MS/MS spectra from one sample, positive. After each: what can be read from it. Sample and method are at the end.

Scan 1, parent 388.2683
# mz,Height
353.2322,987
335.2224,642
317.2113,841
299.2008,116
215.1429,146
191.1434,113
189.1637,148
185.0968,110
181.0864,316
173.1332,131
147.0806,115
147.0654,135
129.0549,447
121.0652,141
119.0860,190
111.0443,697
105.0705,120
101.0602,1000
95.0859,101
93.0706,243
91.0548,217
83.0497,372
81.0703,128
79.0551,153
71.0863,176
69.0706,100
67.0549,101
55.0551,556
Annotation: Fragment formulas: 317.2113 C20H29O3+, 101.0602 C5H9O2+. [M+NH4]+ of C20H34O6; best candidate, uncertain: 6-keto-PGF1a, CCCCCC(O)C=CC1C(O)CC(O)C1CC(=O)CCCCC(=O)O. Estimated probability 0.61. Elutes at 2.5 min.
Candidates for C20H34O6 [M+NH4]+, with the chance of each: 6-keto-PGF1a, CCCCCC(O)C=CC1C(O)CC(O)C1CC(=O)CCCCC(=O)O: 61%; CCCCCC(O)C=CC1C(O)CC2OC(C(O)CCCC(=O)O)CC21: 5%; CCCCCC=CCC(O)C=CC(O)C1CC(O)C(CCCC(=O)O)O1: 4%; something else: 30%

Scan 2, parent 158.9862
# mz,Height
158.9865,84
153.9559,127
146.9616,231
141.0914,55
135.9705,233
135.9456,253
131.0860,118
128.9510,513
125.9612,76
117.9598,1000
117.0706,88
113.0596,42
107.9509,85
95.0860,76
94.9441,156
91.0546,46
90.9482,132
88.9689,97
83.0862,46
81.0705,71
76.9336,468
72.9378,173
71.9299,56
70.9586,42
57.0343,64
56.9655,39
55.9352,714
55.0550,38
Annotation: Likely inorganic or metal-containing ion. Estimated probability 0.80. Elutes at 2.4 min.

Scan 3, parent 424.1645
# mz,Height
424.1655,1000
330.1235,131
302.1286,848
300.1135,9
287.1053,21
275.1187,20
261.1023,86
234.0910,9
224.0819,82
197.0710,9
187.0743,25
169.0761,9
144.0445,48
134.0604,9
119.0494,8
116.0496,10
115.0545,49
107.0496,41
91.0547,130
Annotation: Main product ions: 261.1023 C17H13N2O+, 224.0819 C13H10N3O+, 91.0547 C7H7+. Ion formula C26H22N3O3+; adduct and structure open. Elutes at 2.5 min.

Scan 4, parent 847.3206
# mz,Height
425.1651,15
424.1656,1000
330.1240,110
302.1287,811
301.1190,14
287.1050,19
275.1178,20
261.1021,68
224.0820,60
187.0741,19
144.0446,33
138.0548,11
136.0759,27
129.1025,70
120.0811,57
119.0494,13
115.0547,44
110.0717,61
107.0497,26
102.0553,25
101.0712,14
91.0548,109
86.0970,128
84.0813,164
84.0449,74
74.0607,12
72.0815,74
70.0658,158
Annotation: [2M+H]+ of C26H21N3O3; best candidate, uncertain: coelenterazine, Oc1ccc(Cc2nc3c(Cc4ccccc4)nc(-c4ccc(O)cc4)cn3c2O)cc1. This ion alone may not settle the call. Estimated probability 0.51. Elutes at 2.5 min.

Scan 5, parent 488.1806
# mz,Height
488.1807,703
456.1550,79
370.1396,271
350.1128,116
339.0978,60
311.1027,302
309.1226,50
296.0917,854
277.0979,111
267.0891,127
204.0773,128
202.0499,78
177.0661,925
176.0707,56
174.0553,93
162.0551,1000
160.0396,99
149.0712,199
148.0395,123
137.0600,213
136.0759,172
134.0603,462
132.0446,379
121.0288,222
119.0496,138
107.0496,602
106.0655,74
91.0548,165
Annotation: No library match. Ranked ion formulas (unconfirmed): C27H26N3O6+ 0.61. If right, neutral C27H25N3O6, [M+H]+. If C27H26N3O6+: assigned ions: 296.0917 C17H14NO4+, 177.0661 C9H9N2O2+, 162.0551 C9H8NO2+, 134.0603 C8H8NO+, 132.0446 C8H6NO+, 107.0496 C7H7O+. Elutes at 2.6 min.

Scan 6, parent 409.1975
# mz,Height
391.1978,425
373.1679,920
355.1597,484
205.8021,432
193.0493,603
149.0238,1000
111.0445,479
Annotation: Ion formula C20H34KO6+; adduct and structure open. This ion alone may not settle the call. Elutes at 2.5 min.

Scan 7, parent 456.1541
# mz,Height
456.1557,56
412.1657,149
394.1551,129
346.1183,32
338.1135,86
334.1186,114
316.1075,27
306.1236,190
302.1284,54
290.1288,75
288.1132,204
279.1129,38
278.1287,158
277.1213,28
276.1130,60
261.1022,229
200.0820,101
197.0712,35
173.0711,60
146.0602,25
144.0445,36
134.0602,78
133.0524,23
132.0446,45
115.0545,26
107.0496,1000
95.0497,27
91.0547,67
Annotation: Fragments: 412.1657 C25H22N3O3+, 394.1551 C25H20N3O2+, 334.1186 C19H16N3O3+, 288.1132 C18H14N3O+, 261.1022 C17H13N2O+, 107.0496 C7H7O+. Ion C26H22N3O5+, likely [M+H]+ of C26H21N3O5; structure open. Estimated probability 0.89. Elutes at 2.6 min.
Candidates for C26H21N3O5 [M+H]+, with the chance of each: c2-hydroperoxy-coelenterazine, O=C1N2C=C(c3ccc(O)cc3)N=C(Cc3ccccc3)C2=NC1(Cc1ccc(O)cc1)OO: 27%; coelenterazine dioxetanone, O=C1OOC1(Cc1ccc(O)cc1)Nc1ncc(-c2ccc(O)cc2)nc1Cc1ccccc1: 25%; something else: 48%

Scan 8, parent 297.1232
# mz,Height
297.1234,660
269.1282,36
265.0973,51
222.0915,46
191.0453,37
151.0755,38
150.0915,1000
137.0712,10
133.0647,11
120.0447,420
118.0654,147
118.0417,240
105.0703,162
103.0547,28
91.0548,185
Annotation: Ion C17H17N2O3+, likely [M+H]+ of C17H16N2O3; structure open. Estimated probability 0.85. Elutes at 2.4 min.

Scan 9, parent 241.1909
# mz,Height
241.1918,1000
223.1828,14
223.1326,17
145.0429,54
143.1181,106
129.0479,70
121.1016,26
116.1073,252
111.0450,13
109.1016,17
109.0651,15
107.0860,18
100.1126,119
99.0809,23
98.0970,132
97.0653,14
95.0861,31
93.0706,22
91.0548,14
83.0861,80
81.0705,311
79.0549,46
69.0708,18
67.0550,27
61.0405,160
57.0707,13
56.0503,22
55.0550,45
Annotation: [M+H]+ of C13H24N2O2; best candidate, uncertain: 1-cyclohexyl-3-(4-hydroxycyclohexyl)urea, O=C(NC1CCCCC1)NC1CCC(O)CC1. Class: Organooxygen compounds. Estimated probability 0.63. Elutes at 2.5 min.
Candidates for C13H24N2O2 [M+H]+, with the chance of each: 1-cyclohexyl-3-(4-hydroxycyclohexyl)urea, O=C(NC1CCCCC1)NC1CCC(O)CC1: 63%; something else: 37%

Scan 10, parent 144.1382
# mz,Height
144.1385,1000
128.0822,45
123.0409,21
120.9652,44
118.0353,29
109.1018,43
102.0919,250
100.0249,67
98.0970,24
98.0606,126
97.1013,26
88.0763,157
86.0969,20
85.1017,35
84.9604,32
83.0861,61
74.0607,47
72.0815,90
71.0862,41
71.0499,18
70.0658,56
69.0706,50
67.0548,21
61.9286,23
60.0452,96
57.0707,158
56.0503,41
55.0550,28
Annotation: Ion C8H18NO+, likely [M+H]+ of C8H17NO; structure open. Estimated probability 0.83. Elutes at 2.6 min.
Candidates for C8H17NO [M+H]+, with the chance of each: Octanamide, CCCCCCCC(N)=O: 11%; something else: 89%

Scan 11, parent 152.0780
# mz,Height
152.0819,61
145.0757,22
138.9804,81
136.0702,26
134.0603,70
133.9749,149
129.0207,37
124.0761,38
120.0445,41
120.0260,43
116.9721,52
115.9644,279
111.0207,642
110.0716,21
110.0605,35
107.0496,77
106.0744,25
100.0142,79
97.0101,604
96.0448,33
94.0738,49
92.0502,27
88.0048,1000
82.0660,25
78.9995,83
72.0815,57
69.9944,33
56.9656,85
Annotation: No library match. No confident formula. Elutes at 2.6 min.

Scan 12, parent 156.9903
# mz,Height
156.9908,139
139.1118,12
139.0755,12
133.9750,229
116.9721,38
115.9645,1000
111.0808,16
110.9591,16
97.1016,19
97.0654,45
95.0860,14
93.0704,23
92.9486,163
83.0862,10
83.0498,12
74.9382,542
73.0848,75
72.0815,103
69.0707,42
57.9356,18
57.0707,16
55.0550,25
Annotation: Likely inorganic or metal-containing ion. Estimated probability 0.80. Elutes at 2.6 min.

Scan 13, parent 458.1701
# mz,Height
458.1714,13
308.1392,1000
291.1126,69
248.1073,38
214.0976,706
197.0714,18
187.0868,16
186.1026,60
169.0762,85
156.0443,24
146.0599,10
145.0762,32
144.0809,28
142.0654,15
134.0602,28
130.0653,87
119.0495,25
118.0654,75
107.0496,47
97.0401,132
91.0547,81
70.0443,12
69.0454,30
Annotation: Best ion formula, uncertain: C26H24N3O5+. Elutes at 2.5 min.

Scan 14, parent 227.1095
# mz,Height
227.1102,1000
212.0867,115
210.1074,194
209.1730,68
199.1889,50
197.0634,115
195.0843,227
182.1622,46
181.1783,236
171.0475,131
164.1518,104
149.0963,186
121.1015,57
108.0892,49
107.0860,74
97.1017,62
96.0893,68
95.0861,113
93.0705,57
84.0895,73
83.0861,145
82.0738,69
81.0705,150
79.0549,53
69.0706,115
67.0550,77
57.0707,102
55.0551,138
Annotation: Fragment formulas: 195.0843 C11H15OS+, 171.0475 C8H11O2S+, 149.0963 C10H13O+, 83.0861 C6H11+, 81.0705 C6H9+, 55.0551 C4H7+. Ion C12H19O2S+, likely [M+H]+ of C12H18O2S; structure open. Estimated probability 0.75. Elutes at 2.6 min.

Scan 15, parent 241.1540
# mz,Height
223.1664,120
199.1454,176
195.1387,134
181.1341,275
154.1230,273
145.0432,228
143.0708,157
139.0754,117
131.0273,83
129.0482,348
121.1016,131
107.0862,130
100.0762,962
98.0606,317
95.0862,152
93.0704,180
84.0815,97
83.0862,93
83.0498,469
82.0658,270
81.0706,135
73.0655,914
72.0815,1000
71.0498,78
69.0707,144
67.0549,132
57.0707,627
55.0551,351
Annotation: Best ion formula, uncertain: C12H21N2O3+. Estimated probability 0.88. Elutes at 2.6 min.

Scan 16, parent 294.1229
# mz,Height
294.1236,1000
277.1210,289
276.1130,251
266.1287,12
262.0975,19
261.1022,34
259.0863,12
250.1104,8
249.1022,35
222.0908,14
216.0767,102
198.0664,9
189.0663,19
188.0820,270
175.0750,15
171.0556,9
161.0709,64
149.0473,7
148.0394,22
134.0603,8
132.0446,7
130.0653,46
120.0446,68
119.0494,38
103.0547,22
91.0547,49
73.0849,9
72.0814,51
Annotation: Main product ions: 216.0767 C11H10N3O2+, 188.0820 C10H10N3O+, 161.0709 C9H9N2O+, 120.0446 C7H6NO+. [M+H]+ of C17H15N3O2; best candidate, uncertain: 4-(6-benzyl-4-hydroxy-5-iminopyrazin-2-yl)phenol, N=c1c(Cc2ccccc2)nc(-c2ccc(O)cc2)cn1O. Estimated probability 0.56. Elutes at 2.5 min.
Candidates for C17H15N3O2 [M+H]+, with the chance of each: 4-(6-benzyl-4-hydroxy-5-iminopyrazin-2-yl)phenol, N=c1c(Cc2ccccc2)nc(-c2ccc(O)cc2)cn1O: 56%; N=c1c(Cc2ccccc2)nc(-c2cccc(O)c2)cn1O (in silico): 3%; something else: 41%

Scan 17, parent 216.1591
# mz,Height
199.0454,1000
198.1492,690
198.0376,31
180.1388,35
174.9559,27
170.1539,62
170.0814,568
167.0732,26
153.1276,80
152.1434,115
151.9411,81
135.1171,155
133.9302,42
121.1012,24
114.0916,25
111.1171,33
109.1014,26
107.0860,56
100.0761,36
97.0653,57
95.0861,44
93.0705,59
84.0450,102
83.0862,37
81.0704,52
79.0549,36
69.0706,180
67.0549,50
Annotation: Assigned ions: 198.1492 C11H20NO2+, 153.1276 C10H17O+, 152.1434 C10H18N+, 135.1171 C10H15+, 84.0450 C4H6NO+, 69.0706 C5H9+. Ion C11H22NO3+, likely [M+H]+ of C11H21NO3; structure open. Some main peaks are unassigned, so the spectrum may be mixed. Elutes at 2.5 min.

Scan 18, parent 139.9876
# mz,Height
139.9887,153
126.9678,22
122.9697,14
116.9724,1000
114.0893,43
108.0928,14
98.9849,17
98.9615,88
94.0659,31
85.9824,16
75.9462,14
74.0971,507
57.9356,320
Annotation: Likely inorganic or metal-containing ion. This scan alone may not settle the call. Estimated probability 0.78. Elutes at 2.6 min.

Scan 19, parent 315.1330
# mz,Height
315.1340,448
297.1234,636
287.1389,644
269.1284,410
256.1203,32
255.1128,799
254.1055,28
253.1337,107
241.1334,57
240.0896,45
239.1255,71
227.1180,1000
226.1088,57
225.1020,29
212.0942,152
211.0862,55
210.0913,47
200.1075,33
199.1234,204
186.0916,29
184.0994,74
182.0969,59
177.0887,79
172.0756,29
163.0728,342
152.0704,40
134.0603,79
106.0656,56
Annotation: [M+H]+ of C17H18N2O4; a weak lead is C=CC1=C(C)C(=O)NC1=Cc1[nH]c(C=O)c(CCC(=O)O)c1C or something close to it. Class: Tetrapyrroles and derivatives. Estimated probability 0.52. Elutes at 2.5 min.
Candidates for C17H18N2O4 [M+H]+, with the chance of each: C=CC1=C(C)C(=O)NC1=Cc1[nH]c(C=O)c(CCC(=O)O)c1C: 41%; C=CC1=C(C)C(=Cc2[nH]c(C=O)c(CCC(=O)O)c2C)NC1=O: 23%; something else: 36%

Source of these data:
Sample origin: Mus musculus
Mass spectrometer: Q Exactive Plus
Sample metadata: material: lung tissue; health: healthy; method: C8 reverse phase, positive polarity, ddMS2, Q Exactive Plus; latitude and longitude as deposited: 35.19 N, 97.44 W; extract: methanol-water then dichloromethane-methanol; treatment: uninfected control
Study: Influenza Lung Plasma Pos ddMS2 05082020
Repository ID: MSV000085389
